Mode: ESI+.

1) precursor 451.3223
large:
235.1310 / 263.1643 / 319.2270 / 373.2703 [C22H38NaO3+ (C6H6 lost)]
medium:
236.1347 / 264.1689 / 320.2323 / 351.2958 / 374.2745 / 449.3421
Annotation?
Tentative composition C28H44NaO3+. Another ion of the same compound would help confirm this. Estimated probability 0.56. Retention time: 9.7 min.

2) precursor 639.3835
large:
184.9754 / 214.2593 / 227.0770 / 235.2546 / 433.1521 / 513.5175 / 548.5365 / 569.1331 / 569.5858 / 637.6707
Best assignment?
Tentative composition C36H56NaO8+. This scan alone may not settle the call. Retention time: 10.9 min.

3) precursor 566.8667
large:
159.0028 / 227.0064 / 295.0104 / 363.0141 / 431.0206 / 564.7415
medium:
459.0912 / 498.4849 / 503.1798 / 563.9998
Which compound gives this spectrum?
Likely inorganic or metal-containing ion. This scan alone may not settle the call. Estimated probability 0.58. Retention time: 11.0 min.

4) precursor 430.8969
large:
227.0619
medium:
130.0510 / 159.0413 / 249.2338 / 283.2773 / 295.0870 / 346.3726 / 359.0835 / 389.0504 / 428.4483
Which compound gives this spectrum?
Likely inorganic or metal-containing ion. This scan alone may not settle the call. Estimated probability 0.66. Retention time: 11.8 min.

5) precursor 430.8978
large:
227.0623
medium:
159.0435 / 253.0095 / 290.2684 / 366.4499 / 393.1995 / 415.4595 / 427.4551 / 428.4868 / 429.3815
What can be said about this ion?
Likely inorganic or metal-containing ion. This scan alone may not settle the call. Estimated probability 0.58. Retention time: 11.9 min.

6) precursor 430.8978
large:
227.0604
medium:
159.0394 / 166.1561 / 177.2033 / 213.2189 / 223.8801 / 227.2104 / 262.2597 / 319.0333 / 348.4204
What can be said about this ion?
Likely inorganic or metal-containing ion. This scan alone may not settle the call. Estimated probability 0.55. Retention time: 12.4 min.

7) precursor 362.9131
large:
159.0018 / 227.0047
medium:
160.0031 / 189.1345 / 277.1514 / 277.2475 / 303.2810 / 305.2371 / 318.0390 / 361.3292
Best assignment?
Likely inorganic or metal-containing ion. This scan alone may not settle the call. Estimated probability 0.78. Retention time: 12.5 min.

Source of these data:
Organism: Cyanobacteria
Instrument: maXis
Study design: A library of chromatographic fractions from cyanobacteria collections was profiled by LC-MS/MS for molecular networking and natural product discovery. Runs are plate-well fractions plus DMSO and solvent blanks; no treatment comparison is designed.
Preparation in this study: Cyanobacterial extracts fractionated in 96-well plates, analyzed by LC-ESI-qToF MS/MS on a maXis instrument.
Method: LC-ESI-qToF MS/MS, maXis
Data set: Cyanobacteria
MassIVE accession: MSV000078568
